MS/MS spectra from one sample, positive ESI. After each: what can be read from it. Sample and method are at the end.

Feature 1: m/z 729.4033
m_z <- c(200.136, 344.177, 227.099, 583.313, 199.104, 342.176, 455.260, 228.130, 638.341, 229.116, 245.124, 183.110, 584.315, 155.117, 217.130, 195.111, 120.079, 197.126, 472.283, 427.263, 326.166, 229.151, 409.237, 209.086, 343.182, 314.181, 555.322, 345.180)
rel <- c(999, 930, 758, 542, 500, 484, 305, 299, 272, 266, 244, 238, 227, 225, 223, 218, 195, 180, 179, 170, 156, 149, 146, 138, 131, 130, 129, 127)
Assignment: Losses from the precursor: C3H9NO2 to 638.341. RT 4.6 min.

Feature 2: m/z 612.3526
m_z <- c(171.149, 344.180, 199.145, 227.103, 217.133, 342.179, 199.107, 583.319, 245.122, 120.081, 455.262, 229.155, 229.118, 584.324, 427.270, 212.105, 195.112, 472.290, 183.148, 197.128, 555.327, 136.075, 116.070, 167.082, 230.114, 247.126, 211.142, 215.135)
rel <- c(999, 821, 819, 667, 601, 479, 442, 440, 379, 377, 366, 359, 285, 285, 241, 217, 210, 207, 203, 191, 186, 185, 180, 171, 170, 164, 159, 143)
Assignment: Losses from the precursor: C2H4 to 584.324. Small ions: 116.070 C5H10NO2+. RT 4.3 min.

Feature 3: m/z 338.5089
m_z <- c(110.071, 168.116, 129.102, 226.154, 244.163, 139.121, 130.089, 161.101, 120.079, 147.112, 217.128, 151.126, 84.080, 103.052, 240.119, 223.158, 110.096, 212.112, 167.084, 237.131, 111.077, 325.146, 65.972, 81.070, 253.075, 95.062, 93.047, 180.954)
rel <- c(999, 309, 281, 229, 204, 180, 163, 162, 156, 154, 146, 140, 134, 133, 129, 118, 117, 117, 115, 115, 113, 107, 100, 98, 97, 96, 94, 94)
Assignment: Small ions: 95.062 C5H7N2+, 84.080 C5H10N+. RT 4.7 min.

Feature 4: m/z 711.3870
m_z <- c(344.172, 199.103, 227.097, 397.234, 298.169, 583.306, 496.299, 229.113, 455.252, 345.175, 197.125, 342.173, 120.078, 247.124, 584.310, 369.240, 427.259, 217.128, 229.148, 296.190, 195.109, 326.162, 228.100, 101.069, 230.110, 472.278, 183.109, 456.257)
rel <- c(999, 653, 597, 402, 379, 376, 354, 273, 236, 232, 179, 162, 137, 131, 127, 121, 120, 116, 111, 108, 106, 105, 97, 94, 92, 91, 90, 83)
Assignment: Small ions: 101.069 C4H9N2O+. RT 4.4 min.

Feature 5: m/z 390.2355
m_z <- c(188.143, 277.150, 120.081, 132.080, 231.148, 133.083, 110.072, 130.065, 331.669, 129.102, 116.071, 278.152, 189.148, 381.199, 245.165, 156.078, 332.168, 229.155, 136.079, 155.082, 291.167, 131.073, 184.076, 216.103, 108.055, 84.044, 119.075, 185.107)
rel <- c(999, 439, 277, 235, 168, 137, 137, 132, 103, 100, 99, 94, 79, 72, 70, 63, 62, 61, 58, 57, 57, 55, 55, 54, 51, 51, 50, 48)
label <- c("C13H18N+", NA, "C8H10N+", "C9H10N+", "C14H19N2O+", NA, "C5H8N3+", "C9H8N+", NA, "C6H13N2O+", "C5H10NO2+", NA, NA, NA, "C15H21N2O+", "C6H10N3O2+", NA, "C11H21N2O3+", NA, "C7H11N2O2+", NA, NA, "C12H10NO+", "C13H14NO2+", "C5H6N3+", "C4H6NO+", NA, "C12H13N2+")
Assignment: Tentative composition C21H32N3O4+. Confidence 0.78. RT 4.3 min.

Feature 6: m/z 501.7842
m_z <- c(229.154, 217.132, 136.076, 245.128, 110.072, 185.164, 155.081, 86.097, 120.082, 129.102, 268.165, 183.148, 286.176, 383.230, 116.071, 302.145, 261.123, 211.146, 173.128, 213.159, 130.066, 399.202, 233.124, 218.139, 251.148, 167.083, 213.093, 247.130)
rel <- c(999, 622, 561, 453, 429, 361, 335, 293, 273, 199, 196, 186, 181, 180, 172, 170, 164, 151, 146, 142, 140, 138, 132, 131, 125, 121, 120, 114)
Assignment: Small ions: 116.071 C5H10NO2+, 86.097 C5H12N+. Commonly read as 86.097 (leucine or isoleucine immonium), though other structures fit. RT 4.3 min.

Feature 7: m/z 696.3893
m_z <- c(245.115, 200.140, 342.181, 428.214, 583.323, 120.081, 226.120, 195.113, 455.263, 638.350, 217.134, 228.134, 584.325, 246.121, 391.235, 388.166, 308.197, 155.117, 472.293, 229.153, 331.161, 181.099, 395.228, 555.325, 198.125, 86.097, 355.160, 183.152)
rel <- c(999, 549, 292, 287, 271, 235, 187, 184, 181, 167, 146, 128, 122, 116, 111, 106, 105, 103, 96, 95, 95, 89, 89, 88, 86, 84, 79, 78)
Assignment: Small ions: 120.081 C8H10N+, 86.097 C5H12N+. Commonly read as 120.081 (phenylalanine immonium), though other structures fit. RT 4.4 min.

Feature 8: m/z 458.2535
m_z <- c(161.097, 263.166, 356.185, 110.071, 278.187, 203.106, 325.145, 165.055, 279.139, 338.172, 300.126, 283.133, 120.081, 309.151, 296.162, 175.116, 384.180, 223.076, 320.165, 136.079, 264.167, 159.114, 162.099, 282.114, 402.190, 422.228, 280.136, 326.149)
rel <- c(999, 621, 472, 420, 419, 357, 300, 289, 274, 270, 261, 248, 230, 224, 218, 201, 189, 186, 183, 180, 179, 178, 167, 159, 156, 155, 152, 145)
label <- c("C11H13O+", "C16H23O3+", "C21H26NO4+", NA, NA, "C13H15O2+", "C20H21O4+", "C9H9O3+", "C19H19O2+", NA, "C17H18NO4+", "C18H19O3+", "C8H10N+", NA, NA, NA, "C22H26NO5+ (loss of C4H10O)", "C15H11O2+", NA, NA, NA, NA, NA, "C17H16NO3+", "C22H28NO6+ (loss of C4H8)", NA, "C18H18NO2+", NA)
Assignment: Tentative composition C26H36NO6+. Confidence 0.59. RT 4.7 min.

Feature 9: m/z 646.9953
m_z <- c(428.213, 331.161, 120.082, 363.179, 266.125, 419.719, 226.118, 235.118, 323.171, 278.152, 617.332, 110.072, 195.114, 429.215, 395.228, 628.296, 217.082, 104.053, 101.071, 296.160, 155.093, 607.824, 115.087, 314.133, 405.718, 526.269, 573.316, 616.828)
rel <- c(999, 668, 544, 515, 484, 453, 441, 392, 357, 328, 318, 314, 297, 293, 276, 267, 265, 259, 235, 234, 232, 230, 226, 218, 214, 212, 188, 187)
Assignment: Small ions: 115.087 C5H11N2O+, 101.071 C4H9N2O+. RT 4.7 min.

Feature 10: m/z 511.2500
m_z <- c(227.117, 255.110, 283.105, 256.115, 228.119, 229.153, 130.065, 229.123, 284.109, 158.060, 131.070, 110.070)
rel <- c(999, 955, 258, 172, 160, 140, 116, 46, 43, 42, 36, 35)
label <- c(NA, NA, NA, NA, NA, "C11H21N2O3+", "C9H8N+", NA, NA, "C10H8NO+", NA, NA)
Assignment: C27H35N4O6+; most likely C27H34N4O6 as [M+H]+. No structure assigned. A better scan would help confirm this. Confidence 0.89. RT 4.5 min.

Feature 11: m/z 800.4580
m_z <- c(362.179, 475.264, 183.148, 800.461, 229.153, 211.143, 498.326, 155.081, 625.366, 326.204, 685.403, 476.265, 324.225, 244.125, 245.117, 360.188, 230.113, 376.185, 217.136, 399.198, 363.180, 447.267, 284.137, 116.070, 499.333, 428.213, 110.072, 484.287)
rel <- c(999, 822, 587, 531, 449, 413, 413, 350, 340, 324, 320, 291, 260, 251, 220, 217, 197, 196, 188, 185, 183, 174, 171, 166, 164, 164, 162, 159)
label <- c(NA, NA, NA, "precursor", NA, NA, NA, NA, NA, NA, NA, NA, NA, NA, NA, NA, NA, NA, "C13H17N2O+", NA, NA, NA, NA, "C5H10NO2+", NA, NA, "C5H8N3+", NA)
Assignment: Tentative composition C39H62N9O9+. Confidence 0.51. RT 4.3 min.

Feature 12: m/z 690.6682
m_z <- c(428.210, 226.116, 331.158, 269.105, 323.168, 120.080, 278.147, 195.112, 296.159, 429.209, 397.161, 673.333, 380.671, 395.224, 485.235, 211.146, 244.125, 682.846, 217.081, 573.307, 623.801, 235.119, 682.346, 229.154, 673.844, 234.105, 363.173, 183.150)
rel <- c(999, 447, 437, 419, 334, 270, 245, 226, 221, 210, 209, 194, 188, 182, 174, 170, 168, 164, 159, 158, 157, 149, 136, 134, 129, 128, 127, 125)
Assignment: No annotation. RT 4.5 min.

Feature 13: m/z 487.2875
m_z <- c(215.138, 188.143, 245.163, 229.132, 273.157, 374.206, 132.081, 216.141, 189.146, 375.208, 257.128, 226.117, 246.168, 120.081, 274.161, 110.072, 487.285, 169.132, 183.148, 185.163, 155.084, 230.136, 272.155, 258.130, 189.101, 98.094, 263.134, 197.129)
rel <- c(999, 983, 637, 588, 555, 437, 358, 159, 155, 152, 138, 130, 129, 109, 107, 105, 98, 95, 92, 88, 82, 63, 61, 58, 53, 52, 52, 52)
label <- c("C10H19N2O3+", "C13H18N+", NA, NA, NA, "C20H28N3O4+", "C9H10N+", NA, NA, NA, NA, "C10H16N3O3+", NA, "C8H10N+", NA, "C5H8N3+", NA, "C9H17N2O+", "C10H19N2O+", "C10H21N2O+", "C12H11+", NA, NA, NA, "C11H13N2O+", NA, "C9H19N4O5+", "C10H17N2O2+")
Assignment: C26H39N4O5+; most likely C26H38N4O5 as [M+H]+. No structure assigned. Confidence 0.76. RT 4.3 min.

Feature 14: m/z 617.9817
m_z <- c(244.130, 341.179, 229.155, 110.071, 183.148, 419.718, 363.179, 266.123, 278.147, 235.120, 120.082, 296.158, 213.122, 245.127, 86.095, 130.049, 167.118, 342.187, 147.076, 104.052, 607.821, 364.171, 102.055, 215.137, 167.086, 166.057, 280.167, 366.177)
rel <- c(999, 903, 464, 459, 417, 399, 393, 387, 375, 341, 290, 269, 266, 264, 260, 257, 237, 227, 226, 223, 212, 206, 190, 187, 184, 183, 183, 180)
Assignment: Small ions: 102.055 C4H8NO2+, 86.095 C5H12N+. Commonly read as 86.095 (leucine or isoleucine immonium), though other structures fit. RT 4.7 min.

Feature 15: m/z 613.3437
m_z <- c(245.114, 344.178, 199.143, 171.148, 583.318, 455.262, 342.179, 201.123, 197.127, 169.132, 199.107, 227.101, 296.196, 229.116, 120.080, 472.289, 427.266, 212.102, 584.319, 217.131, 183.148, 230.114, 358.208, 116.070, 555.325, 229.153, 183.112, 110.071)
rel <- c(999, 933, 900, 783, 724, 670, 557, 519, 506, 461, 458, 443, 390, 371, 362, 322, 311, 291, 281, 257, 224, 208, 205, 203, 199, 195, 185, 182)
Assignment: Small ions: 116.070 C5H10NO2+. RT 4.3 min.

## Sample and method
Source given for the study: environmental samples
Mass spectrometer: maXis
Preparation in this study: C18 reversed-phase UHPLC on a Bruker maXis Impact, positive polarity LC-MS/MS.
Material: bacterial isolate
Setting: cave
Dataset: Cave Bacteria Metabolic Profiling
Keywords: Cave Bacteria
Accession: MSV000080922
